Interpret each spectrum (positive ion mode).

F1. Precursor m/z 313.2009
81.0701 (10, C6H9+), 93.0701 (11, C7H9+), 95.0492 (8, C6H7O+), 95.0856 (10, C7H11+), 97.0649 (8, C6H9O+), 105.0700 (10, C8H9+), 107.0857 (13, C8H11+), 115.0754 (9, C6H11O2+), 119.0857 (15, C9H11+), 121.0648 (8, C8H9O+), 121.1013 (16, C9H13+), 123.0807 (12, C8H11O+), 125.0596 (8, C7H9O2+), 133.1012 (9, C10H13+), 145.1012 (11, C11H13+), 147.0805 (22, C10H11O+), 149.0962 (10, C10H13O+), 151.0755 (46, C9H11O2+), 157.1013 (9, C12H13+), 161.0963 (8, C11H13O+), 165.0910 (9, C10H13O2+), 171.1169 (8, C13H15+), 175.0757 (14), 185.1328 (12, C14H17+), 189.1275 (18), 193.0862 (55), 203.1434 (15, C14H19O+), 207.1019 (14), 207.1381 (29, C13H19O2+), 213.1275 (24, C15H17O+), 221.1528 (8), 231.1382 (35, C15H19O2+), 245.1544 (10, C16H21O2+), 249.1485 (100, C15H21O3+), 263.1645 (10, C16H23O3+), 281.1750 (19, C16H25O4+)
Interpretation: Likely formula C17H28O5 ([M+H]+, ion C17H29O5+). Confidence 0.82. Observed at 6.4 min.
Ranked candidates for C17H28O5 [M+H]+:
  Arteether, CCOC1OC2OC3(C)CCC4C(C)CCC(C1C)C24OO3 (11%)
  methyl 9-(2-methoxy-3,4-dimethyl-5-oxofuran-2-yl)nonanoate, COC(=O)CCCCCCCCC1(OC)OC(=O)C(C)=C1C (10%)
  other (79%)

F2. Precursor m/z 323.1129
93.0700 (13, C7H9+), 95.0492 (12, C6H7O+), 95.0856 (15, C7H11+), 99.0442 (13, C5H7O2+), 107.0857 (18, C8H11+), 109.0649 (18, C7H9O+), 109.1014 (14, C8H13+), 117.0548 (100, C5H9O3+), 119.0857 (17, C9H11+), 121.1013 (13, C9H13+), 123.0806 (14, C8H11O+), 133.1014 (16, C10H13+), 135.0806 (12, C9H11O+), 145.1015 (17, C11H13+), 149.0235 (42, C8H5O3+), 151.0756 (26, C9H11O2+), 157.1014 (14, C12H13+), 159.1172 (14, C12H15+), 161.0963 (13, C11H13O+), 171.1171 (14, C13H15+), 189.0914 (12, C12H13O2+), 189.1277 (15, C13H17O+), 203.1069 (14, C13H15O2+), 205.1229 (16, C13H17O2+), 207.0654 (30, C11H11O4+), 217.1223 (15, C14H17O2+), 231.1378 (17), 245.1172 (15, C15H17O3+), 249.1489 (14), 250.1566 (19), 259.1333 (17), 259.1687 (14), 277.1436 (13), 287.1641 (23), 305.1383 (21), 305.1743 (28)
Interpretation: Tentative composition C16H19O7+. Confidence 0.80. Observed at 6.4 min.

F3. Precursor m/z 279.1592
81.0702 (16, C6H9+), 83.0494 (19, C5H7O+), 93.0700 (23, C7H9+), 95.0493 (19, C6H7O+), 97.0650 (30, C6H9O+), 99.0443 (18, C5H7O2+), 105.0701 (19, C8H9+), 107.0857 (18, C8H11+), 109.0650 (21, C7H9O+), 119.0857 (15, C9H11+), 131.0856 (16, C10H11+), 137.0600 (17, C8H9O2+), 141.0547 (57, C7H9O3+), 145.1013 (24, C11H13+), 149.0600 (34, C9H9O2+), 151.0755 (17, C9H11O2+), 159.0809 (16, C11H11O+), 159.1172 (33, C12H15+), 165.0550 (19, C9H9O3+), 165.1276 (45, C11H17O+), 173.0964 (25, C12H13O+), 177.0910 (18, C11H13O2+), 187.1120 (33, C13H15O+), 191.1067 (15, C12H15O2+), 193.0499 (32, C10H9O4+), 201.0912 (23, C13H13O2+), 201.1277 (16, C14H17O+), 205.0859 (17, C12H13O3+), 205.1223 (24, C13H17O2+), 215.1071 (94, C14H15O2+), 219.1018 (32, C13H15O3+), 233.1175 (79, C14H17O3+), 243.1017 (75), 261.1122 (100), 261.1485 (28, C16H21O3+), 279.1587 (52, precursor)
Interpretation: Ion formula C16H23O4+; adduct and structure open. Confidence 1.00. Observed at 6.4 min.

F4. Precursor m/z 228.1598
79.0544 (4, C6H7+), 81.0701 (43, C6H9+), 83.0857 (4, C6H11+), 91.0543 (8, C7H7+), 93.0700 (6, C7H9+), 95.0856 (8, C7H11+), 97.0649 (4, C6H9O+), 100.0758 (6, C5H10NO+), 105.0700 (20, C8H9+), 107.0856 (14, C8H11+), 109.0649 (4, C7H9O+), 114.0914 (6, C6H12NO+), 119.0856 (16, C9H11+), 121.1013 (19, C9H13+), 123.1169 (38, C9H15+), 126.0914 (5, C7H12NO+), 147.0807 (5, C10H11O+), 147.1169 (100, C11H15+), 165.0912 (10, C10H13O2+), 165.1276 (59, C11H17O+), 182.1541 (80, C11H20NO+), 193.1225 (6, C12H17O2+), 210.1490 (27, C12H20NO2+)
Interpretation: Tentatively the lipid FA 12:2;O2 amide (C12H21NO3, [M+H]+). Confidence 0.51. Observed at 6.2 min.

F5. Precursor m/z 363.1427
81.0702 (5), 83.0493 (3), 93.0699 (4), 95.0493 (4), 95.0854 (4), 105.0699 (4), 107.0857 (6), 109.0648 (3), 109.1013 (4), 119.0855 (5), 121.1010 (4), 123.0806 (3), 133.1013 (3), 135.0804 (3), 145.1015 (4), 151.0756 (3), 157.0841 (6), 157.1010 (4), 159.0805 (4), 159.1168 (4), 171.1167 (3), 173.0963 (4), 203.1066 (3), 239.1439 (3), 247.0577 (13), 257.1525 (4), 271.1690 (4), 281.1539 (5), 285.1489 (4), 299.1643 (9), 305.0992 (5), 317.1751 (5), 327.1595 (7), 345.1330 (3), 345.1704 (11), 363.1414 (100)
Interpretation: Reads as calcium adduct ion (CaC17H27N2O2S+). Confidence 0.52. Observed at 6.4 min.

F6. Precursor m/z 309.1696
81.0701 (25, C6H9+), 85.0648 (25, C5H9O+), 93.0699 (27, C7H9+), 95.0493 (34, C6H7O+), 95.0857 (28, C7H11+), 105.0699 (28, C8H9+), 107.0856 (34, C8H11+), 109.0648 (28, C7H9O+), 109.1013 (37, C8H13+), 119.0856 (34, C9H11+), 121.1013 (24, C9H13+), 123.0805 (22, C8H11O+), 131.0856 (23, C10H11+), 133.1012 (33, C10H13+), 135.0805 (35, C9H11O+), 145.1011 (37, C11H13+), 149.0962 (23, C10H13O+), 151.0754 (31, C9H11O2+), 157.1013 (28, C12H13+), 159.1167 (28, C12H15+), 161.0961 (28, C11H13O+), 171.1168 (25, C13H15+), 173.1331 (22, C13H17+), 175.1119 (42, C12H15O+), 185.1323 (26, C14H17+), 189.1271 (23, C13H17O+), 193.1225 (43, C12H17O2+), 203.1065 (23, C13H15O2+), 217.1229 (26, C14H17O2+), 231.1010 (22, C14H15O3+), 231.1384 (23, C15H19O2+), 245.1535 (46, C16H21O2+), 273.1484 (42, C17H21O3+), 291.1587 (47, C17H23O4+), 291.1954 (53), 309.1687 (100, precursor)
Interpretation: Likely formula C17H24O5 ([M+H]+, ion C17H25O5+). Confidence 0.73. Observed at 6.4 min.

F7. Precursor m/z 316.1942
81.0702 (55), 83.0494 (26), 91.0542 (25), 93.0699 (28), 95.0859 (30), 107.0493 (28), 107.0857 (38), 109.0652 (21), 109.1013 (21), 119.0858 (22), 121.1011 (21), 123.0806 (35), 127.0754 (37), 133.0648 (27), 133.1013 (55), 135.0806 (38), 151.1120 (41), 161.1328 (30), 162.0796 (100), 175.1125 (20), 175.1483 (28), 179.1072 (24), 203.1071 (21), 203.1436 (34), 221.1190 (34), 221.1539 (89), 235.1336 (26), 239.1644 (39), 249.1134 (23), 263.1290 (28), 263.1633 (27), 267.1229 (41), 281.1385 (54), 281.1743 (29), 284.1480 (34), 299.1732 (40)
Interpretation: By mass alone: 151.1120 C10H15O+, 127.0754 C7H11O2+, 123.0806 C8H11O+, 121.1011 C9H13+, 109.1013 C8H13+, 109.0652 C7H9O+, 107.0857 C8H11+, 107.0493 C7H7O+, 95.0859 C7H11+, 93.0699 C7H9+, 91.0542 C7H7+, 83.0494 C5H7O+, 81.0702 C6H9+. Possible markers: 91.0542 (benzyl or tropylium). Observed at 6.5 min.

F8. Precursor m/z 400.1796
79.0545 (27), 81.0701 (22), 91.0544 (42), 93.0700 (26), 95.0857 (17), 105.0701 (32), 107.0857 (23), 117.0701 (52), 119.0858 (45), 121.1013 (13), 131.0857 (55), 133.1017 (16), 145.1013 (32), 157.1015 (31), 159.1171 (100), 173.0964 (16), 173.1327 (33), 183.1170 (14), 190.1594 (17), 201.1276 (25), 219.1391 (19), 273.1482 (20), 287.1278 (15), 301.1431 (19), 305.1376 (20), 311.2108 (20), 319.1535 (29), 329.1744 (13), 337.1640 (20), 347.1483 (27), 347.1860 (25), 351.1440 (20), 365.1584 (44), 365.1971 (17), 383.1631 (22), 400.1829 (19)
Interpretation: By mass alone: 173.1327 C13H17+, 159.1171 C12H15+, 157.1015 C12H13+, 145.1013 C11H13+, 133.1017 C10H13+, 131.0857 C10H11+, 121.1013 C9H13+, 119.0858 C9H11+, 117.0701 C9H9+, 107.0857 C8H11+, 105.0701 C8H9+, 95.0857 C7H11+, 93.0700 C7H9+, 91.0544 C7H7+, 81.0701 C6H9+, 79.0545 C6H7+. Possible markers: 91.0544 (benzyl or tropylium). Formula candidates: C19H30NO6S+ (73% of fragment height). Observed at 6.3 min.

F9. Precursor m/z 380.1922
87.0442 (100, C4H7O2+), 105.0548 (25, C4H9O3+), 155.0704 (91, C8H11O3+), 173.0811 (55, C8H13O4+), 191.0916 (32, C8H15O5+), 241.1074 (7), 259.1177 (26, C12H19O6+), 277.1282 (13, C12H21O7+)
Interpretation: Likely CC(O)CC(=O)OC(C)CC(=O)OC(C)CC(=O)OC(C)CC(=O)O (C16H26O9, [M+NH4]+). Confidence 0.71. Observed at 6.2 min.
Ranked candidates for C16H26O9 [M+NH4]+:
  CC(O)CC(=O)OC(C)CC(=O)OC(C)CC(=O)OC(C)CC(=O)O (71%)
  other (29%)

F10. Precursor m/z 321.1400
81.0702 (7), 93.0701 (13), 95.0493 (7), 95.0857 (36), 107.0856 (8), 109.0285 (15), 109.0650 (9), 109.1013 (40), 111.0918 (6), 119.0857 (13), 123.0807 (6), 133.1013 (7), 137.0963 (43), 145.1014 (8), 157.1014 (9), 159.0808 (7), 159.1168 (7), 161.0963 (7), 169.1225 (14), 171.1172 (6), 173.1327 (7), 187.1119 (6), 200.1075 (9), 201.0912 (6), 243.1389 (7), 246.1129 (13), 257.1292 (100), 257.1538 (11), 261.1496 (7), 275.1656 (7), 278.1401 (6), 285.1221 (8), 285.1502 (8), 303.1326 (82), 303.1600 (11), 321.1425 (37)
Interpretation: By mass alone: 157.1014 C12H13+, 119.0857 C9H11+, 111.0918 C6H11N2+, 109.1013 C8H13+, 109.0650 C7H9O+, 109.0285 C6H5O2+, 107.0856 C8H11+, 95.0857 C7H11+, 95.0493 C6H7O+, 93.0701 C7H9+, 81.0702 C6H9+. Observed at 6.4 min.

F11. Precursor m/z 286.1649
81.0700 (6, C6H9+), 82.0290 (9, C4H4NO+), 84.0446 (16, C4H6NO+), 86.0601 (10, C4H8NO+), 98.0601 (7, C5H8NO+), 107.0856 (9, C8H11+), 109.1013 (23, C8H13+), 112.0394 (8, C5H6NO2+), 112.0757 (9, C6H10NO+), 114.0551 (13, C5H8NO2+), 123.0805 (5, C8H11O+), 125.0962 (6, C8H13O+), 126.0551 (100, C6H8NO2+), 137.0963 (11, C9H13O+), 144.0656 (7, C6H10NO3+), 152.0707 (11, C8H10NO2+), 152.1072 (9, C9H14NO+), 153.0912 (9, C9H13O2+), 154.1228 (25, C9H16NO+), 155.1067 (12, C9H15O2+), 168.0657 (17, C8H10NO3+), 170.1175 (5, C9H16NO2+), 172.0606 (39, C7H10NO4+), 180.0657 (18), 180.1017 (8, C10H14NO2+), 182.1177 (18, C10H16NO2+), 208.1335 (36, C12H18NO2+), 210.1488 (21, C12H20NO2+), 226.1078 (12, C11H16NO4+), 236.1282 (8, C13H18NO3+), 237.1124 (7, C13H17O4+), 240.1597 (61, C13H22NO3+), 251.1279 (7, C14H19O4+), 254.1388 (89, C13H20NO4+), 269.1384 (8, C14H21O5+), 286.1650 (83, precursor)
Interpretation: Ion formula C14H24NO5+; adduct and structure open. This scan alone may not settle the call. Confidence 0.95. Observed at 6.2 min.

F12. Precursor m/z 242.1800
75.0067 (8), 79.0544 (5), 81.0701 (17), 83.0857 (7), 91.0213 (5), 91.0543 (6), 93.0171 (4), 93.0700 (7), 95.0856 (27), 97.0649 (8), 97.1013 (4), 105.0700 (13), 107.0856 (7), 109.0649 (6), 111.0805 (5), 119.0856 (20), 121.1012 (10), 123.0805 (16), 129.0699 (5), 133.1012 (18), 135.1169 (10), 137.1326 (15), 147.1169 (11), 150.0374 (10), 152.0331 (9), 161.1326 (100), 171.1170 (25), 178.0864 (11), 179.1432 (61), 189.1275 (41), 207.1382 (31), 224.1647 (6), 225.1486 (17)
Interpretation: Not annotated. Observed at 6.4 min.

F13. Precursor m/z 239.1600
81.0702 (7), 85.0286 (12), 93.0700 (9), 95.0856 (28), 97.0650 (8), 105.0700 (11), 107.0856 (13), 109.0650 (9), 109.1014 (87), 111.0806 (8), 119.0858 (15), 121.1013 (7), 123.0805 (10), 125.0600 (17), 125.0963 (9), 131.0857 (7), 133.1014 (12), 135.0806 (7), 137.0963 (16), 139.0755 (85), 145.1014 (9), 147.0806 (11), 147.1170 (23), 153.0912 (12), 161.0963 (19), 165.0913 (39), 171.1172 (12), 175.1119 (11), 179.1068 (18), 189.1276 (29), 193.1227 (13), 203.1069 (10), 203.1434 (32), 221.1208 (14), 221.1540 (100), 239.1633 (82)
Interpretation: Not annotated. Observed at 6.4 min.

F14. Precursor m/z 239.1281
81.0702 (14, C6H9+), 93.0700 (36, C7H9+), 95.0493 (12, C6H7O+), 95.0857 (32, C7H11+), 97.0649 (16, C6H9O+), 105.0700 (20, C8H9+), 107.0856 (28, C8H11+), 109.0649 (16, C7H9O+), 109.1013 (92, C8H13+), 111.0441 (12, C6H7O2+), 119.0857 (32, C9H11+), 121.1013 (40, C9H13+), 123.0442 (43, C7H7O2+), 123.0805 (14, C8H11O+), 125.0599 (34, C7H9O2+), 125.0963 (18, C8H13O+), 133.1013 (26, C10H13+), 137.0963 (23, C9H13O+), 139.0755 (86, C8H11O2+), 147.0807 (16, C10H11O+), 147.1170 (40, C11H15+), 151.0392 (52, C8H7O3+), 153.0910 (18, C9H13O2+), 161.0964 (33, C11H13O+), 165.0913 (42, C10H13O2+), 171.1174 (12), 175.1120 (32, C12H15O+), 179.1068 (27, C11H15O2+), 183.0654 (33, C9H11O4+), 189.1277 (32), 193.1226 (28, C12H17O2+), 203.1069 (20, C13H15O2+), 203.1434 (29), 221.1185 (50, C13H17O3+), 221.1539 (100), 239.1281 (51, precursor)
Interpretation: Ion formula C13H19O4+; adduct and structure open. Confidence 1.00. Observed at 6.2 min.

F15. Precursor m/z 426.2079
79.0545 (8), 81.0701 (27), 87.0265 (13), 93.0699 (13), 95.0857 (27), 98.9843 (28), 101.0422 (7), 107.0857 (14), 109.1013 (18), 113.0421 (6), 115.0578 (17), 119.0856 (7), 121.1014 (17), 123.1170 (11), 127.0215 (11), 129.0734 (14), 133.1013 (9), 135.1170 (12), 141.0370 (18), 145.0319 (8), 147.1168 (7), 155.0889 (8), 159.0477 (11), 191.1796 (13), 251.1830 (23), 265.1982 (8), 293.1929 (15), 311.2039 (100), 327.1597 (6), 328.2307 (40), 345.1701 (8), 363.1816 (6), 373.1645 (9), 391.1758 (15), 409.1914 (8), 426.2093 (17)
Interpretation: Losses from the precursor: H3PO4 to 328.2307. By mass alone: 147.1168 C11H15+, 135.1170 C10H15+, 133.1013 C10H13+, 123.1170 C9H15+, 121.1014 C9H13+, 119.0856 C9H11+, 109.1013 C8H13+, 107.0857 C8H11+, 95.0857 C7H11+, 93.0699 C7H9+, 81.0701 C6H9+, 79.0545 C6H7+. Observed at 6.5 min.

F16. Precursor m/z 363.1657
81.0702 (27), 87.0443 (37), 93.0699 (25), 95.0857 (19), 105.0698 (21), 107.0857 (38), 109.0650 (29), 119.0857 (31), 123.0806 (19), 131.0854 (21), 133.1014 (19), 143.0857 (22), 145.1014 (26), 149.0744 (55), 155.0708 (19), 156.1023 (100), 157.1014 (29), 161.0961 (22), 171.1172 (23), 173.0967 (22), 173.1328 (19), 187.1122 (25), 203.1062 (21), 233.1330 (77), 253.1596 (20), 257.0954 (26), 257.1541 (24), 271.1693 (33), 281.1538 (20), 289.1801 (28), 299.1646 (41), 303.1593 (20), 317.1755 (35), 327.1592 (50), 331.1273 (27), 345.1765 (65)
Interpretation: Tentative composition C16H27O9+. This scan alone may not settle the call. Observed at 6.2 min.

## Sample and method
Source given for the study: environmental samples
Acquired on: Q Exactive
Preparation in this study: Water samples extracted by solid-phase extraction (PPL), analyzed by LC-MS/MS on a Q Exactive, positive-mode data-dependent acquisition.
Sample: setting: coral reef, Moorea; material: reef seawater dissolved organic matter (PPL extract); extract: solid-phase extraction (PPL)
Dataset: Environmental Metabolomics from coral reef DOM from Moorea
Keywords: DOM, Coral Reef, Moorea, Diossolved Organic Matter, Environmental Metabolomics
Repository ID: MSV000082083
